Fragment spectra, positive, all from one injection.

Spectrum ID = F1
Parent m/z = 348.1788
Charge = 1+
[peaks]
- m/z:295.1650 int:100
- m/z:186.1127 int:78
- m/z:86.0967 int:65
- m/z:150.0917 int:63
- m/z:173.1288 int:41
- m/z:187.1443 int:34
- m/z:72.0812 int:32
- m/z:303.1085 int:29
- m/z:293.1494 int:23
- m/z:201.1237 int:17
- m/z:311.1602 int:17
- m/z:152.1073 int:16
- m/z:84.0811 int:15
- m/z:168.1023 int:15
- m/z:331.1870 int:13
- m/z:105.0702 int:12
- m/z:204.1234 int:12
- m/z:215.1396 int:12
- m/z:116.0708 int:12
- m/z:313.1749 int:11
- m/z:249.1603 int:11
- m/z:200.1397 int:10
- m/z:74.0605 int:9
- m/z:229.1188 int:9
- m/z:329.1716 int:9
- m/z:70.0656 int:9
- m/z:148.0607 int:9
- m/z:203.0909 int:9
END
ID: C14H26N3O7+; most likely C14H25N3O7 as [M+H]+. No structure assigned. Confidence 0.96. Retention 32 s.
Assigned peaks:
70.0656 C4H8N+
72.0812 C4H10N+
74.0605 C3H8NO+
84.0811 C5H10N+
86.0967 C5H12N+
105.0702 C8H9+
116.0708 C5H10NO2+
148.0607 C5H10NO4+
150.0917 C9H12NO+
152.1073 C9H14NO+
168.1023 C9H14NO2+
173.1288 C8H17N2O2+
186.1127 C9H16NO3+
187.1443 C9H19N2O2+
200.1397 C9H18N3O2+
201.1237 C9H17N2O3+
203.0909 C9H15O5+
204.1234 C9H18NO4+
215.1396 C10H19N2O3+
229.1188 C10H17N2O4+

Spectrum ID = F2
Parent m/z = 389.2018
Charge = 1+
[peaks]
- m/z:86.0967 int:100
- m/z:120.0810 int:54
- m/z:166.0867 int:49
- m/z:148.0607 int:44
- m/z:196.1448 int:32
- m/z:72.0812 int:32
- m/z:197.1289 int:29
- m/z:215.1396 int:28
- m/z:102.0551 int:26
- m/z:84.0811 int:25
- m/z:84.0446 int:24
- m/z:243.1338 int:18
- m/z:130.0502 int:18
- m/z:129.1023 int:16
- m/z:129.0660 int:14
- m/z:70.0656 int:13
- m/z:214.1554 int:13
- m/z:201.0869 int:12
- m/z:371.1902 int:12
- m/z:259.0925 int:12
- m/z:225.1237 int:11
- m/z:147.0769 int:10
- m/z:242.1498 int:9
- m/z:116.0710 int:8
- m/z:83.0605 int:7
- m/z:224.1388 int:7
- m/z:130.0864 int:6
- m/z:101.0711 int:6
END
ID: [M+H]+ of C16H28N4O7; a weak lead is Leu-Glu-Gln, CC(C)CC(N)C(=O)NC(CCC(=O)O)C(=O)NC(CCC(N)=O)C(=O)O or something close to it. Confidence 0.51. Retention 31 s.
Assigned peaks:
70.0656 C4H8N+
72.0812 C4H10N+
83.0605 C4H7N2+
84.0446 C4H6NO+
84.0811 C5H10N+
86.0967 C5H12N+
101.0711 C4H9N2O+
102.0551 C4H8NO2+
116.0710 C5H10NO2+
120.0810 C8H10N+
129.0660 C5H9N2O2+
129.1023 C6H13N2O+
130.0502 C5H8NO3+
130.0864 C6H12NO2+
147.0769 C5H11N2O3+
148.0607 C5H10NO4+
166.0867 C9H12NO2+
196.1448 C10H18N3O+
197.1289 C10H17N2O2+
201.0869 C8H13N2O4+
214.1554 C10H20N3O2+
215.1396 C10H19N2O3+
224.1388 C11H18N3O2+
225.1237 C11H17N2O3+
242.1498 C11H20N3O3+
243.1338 C11H19N2O4+
259.0925 C10H15N2O6+

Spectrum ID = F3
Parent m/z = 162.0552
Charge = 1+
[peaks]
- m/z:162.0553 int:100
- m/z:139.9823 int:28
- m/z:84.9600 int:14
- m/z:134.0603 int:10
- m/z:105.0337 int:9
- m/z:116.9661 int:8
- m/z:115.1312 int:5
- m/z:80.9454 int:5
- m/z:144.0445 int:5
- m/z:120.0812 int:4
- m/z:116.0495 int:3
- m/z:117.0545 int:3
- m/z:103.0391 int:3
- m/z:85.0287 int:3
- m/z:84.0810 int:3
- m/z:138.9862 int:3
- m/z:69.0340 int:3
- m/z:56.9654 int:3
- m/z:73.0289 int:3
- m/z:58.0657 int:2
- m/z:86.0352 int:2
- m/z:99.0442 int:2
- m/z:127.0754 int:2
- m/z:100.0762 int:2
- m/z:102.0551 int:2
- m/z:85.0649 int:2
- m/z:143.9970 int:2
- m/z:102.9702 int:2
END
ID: C9H8NO2+; most likely C9H7NO2 as [M+H]+. No structure assigned. Retention 31 s.

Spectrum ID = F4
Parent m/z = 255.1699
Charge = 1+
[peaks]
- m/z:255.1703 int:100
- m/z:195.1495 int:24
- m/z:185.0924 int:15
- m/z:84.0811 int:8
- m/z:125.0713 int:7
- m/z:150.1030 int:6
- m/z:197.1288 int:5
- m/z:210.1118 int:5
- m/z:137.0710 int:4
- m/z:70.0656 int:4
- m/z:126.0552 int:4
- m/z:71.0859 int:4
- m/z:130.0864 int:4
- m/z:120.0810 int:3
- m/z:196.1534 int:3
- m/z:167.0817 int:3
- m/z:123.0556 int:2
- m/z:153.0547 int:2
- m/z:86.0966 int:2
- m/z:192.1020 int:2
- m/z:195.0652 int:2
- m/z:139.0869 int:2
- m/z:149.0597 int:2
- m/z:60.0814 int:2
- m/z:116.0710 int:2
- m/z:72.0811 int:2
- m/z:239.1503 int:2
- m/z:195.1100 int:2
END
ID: Tentative composition C13H23N2O3+. This ion alone may not settle the call. Confidence 0.59. Retention 32 s.
Assigned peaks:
60.0814 C3H10N+
70.0656 C4H8N+
71.0859 C5H11+
72.0811 C4H10N+
84.0811 C5H10N+
86.0966 C5H12N+
116.0710 C5H10NO2+
120.0810 C8H10N+
123.0556 C6H7N2O+
125.0713 C6H9N2O+
126.0552 C6H8NO2+
130.0864 C6H12NO2+
137.0710 C7H9N2O+
139.0869 C7H11N2O+
153.0547 C8H9O3+
167.0817 C8H11N2O2+ loss of C5H12O
185.0924 C8H13N2O3+ loss of C5H10
192.1020 C11H14NO2+ loss of C2H9NO
195.1495 C11H19N2O+ loss of C2H4O2
197.1288 C10H17N2O2+ loss of C3H6O
210.1118 C11H16NO3+ loss of C2H7N
255.1703 precursor

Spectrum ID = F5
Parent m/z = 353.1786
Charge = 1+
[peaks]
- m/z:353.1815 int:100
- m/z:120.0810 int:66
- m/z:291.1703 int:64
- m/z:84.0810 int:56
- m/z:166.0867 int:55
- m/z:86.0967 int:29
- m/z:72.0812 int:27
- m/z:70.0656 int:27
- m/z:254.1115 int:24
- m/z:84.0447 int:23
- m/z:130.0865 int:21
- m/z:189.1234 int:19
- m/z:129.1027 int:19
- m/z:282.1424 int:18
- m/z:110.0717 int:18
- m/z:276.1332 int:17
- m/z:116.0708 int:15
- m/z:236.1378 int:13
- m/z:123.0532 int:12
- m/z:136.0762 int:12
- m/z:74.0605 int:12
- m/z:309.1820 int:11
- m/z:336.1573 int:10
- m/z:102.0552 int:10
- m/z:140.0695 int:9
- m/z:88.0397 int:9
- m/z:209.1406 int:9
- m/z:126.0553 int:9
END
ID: Tentative composition C14H26N4NaO5+. This ion alone may not settle the call. Confidence 0.55. Retention 34 s.
Assigned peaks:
70.0656 C4H8N+
72.0812 C4H10N+
74.0605 C3H8NO+
84.0447 C4H6NO+
84.0810 C5H10N+
86.0967 C5H12N+
88.0397 C3H6NO2+
102.0552 C4H8NO2+
110.0717 C5H8N3+
116.0708 C5H10NO2+
120.0810 C8H10N+
123.0532 C4H8N2NaO+
126.0553 C6H8NO2+
129.1027 C6H13N2O+
130.0865 C6H12NO2+
136.0762 C8H10NO+
166.0867 C9H12NO2+
189.1234 C8H17N2O3+
209.1406 C10H17N4O+
236.1378 C10H19N3NaO2+
254.1115 C9H17N3NaO4+ loss of C5H9NO
282.1424 C11H21N3NaO4+ loss of C3H5NO
353.1815 precursor

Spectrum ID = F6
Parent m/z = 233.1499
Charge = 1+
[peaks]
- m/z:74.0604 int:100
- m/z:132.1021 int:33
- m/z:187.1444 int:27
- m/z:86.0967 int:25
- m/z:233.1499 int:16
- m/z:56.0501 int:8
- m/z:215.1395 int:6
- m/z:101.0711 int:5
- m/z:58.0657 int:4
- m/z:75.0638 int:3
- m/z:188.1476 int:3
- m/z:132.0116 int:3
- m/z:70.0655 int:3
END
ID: C10H21N2O4+; most likely C10H20N2O4 as [M+H]+. No structure assigned. Confidence 0.98. Retention 35 s.
Candidates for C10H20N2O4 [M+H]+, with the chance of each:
Threonylleucine, CC(C)CC(NC(=O)C(N)C(C)O)C(=O)O: 30%
Thr-Ile, CCC(C)C(NC(=O)C(N)C(C)O)C(=O)O: 10%
not listed: 60%
Assigned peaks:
56.0501 C3H6N+
74.0604 C3H8NO+
86.0967 C5H12N+
101.0711 C4H9N2O+
132.1021 C6H14NO2+
187.1444 C9H19N2O2+ loss of CH2O2
215.1395 C10H19N2O3+ loss of H2O
233.1499 precursor

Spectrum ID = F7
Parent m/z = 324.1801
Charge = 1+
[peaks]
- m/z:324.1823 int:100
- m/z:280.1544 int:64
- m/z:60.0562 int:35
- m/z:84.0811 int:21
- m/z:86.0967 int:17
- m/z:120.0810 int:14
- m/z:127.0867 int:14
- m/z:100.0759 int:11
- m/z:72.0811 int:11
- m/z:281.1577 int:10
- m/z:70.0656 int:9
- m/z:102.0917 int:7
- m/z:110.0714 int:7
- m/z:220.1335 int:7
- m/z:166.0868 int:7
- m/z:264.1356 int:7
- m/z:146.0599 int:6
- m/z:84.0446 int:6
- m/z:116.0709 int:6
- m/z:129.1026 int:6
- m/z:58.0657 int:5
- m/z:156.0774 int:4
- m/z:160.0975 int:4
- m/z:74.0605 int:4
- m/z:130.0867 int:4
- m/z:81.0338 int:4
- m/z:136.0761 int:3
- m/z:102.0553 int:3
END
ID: Low-mass fragments fit 160.0975 C7H14NO3+, 120.0810 C8H10N+, 116.0709 C5H10NO2+, 86.0967 C5H12N+, 84.0811 C5H10N+, 84.0446 C4H6NO+, 74.0605 C3H8NO+, 72.0811 C4H10N+, 70.0656 C4H8N+, 58.0657 C3H8N+. No confident formula. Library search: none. Retention 35 s.

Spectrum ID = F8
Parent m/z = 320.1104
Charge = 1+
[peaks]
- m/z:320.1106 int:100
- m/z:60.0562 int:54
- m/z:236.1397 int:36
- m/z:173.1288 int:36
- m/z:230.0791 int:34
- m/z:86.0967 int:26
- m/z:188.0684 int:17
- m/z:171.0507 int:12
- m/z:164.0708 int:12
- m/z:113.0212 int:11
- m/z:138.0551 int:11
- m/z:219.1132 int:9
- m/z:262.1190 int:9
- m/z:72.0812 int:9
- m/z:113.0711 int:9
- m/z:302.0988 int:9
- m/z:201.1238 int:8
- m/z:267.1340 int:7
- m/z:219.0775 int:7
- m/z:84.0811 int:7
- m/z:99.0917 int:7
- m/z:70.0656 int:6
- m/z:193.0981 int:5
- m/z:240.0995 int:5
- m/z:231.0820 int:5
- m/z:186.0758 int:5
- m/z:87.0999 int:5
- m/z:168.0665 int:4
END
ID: Tentative composition C14H19NNaO6+. Confidence 0.50. Retention 35 s.
Candidates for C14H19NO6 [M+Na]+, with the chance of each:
O=C(O)C(Cc1ccccc1)NCC(=O)C(O)C(O)CO: 30%
not listed: 70%
Assigned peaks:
70.0656 C4H8N+
72.0812 C4H10N+
84.0811 C5H10N+
86.0967 C5H12N+
113.0212 C3H6NaO3+
138.0551 C7H8NO2+
164.0708 C9H10NO2+
168.0665 C8H10NO3+
186.0758 C8H12NO4+
188.0684 C9H11NNaO2+
230.0791 C11H13NNaO3+ loss of C3H6O3
240.0995 C13H15NNaO2+ loss of CH4O4
262.1190 C13H19NaO4+•
302.0988 C14H17NNaO5+ loss of H2O
320.1106 precursor

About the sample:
Sample origin: Mus musculus
Acquired on: Q Exactive
Run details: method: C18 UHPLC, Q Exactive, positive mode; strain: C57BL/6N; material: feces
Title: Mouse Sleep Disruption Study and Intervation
Tags: Sleep Disruption
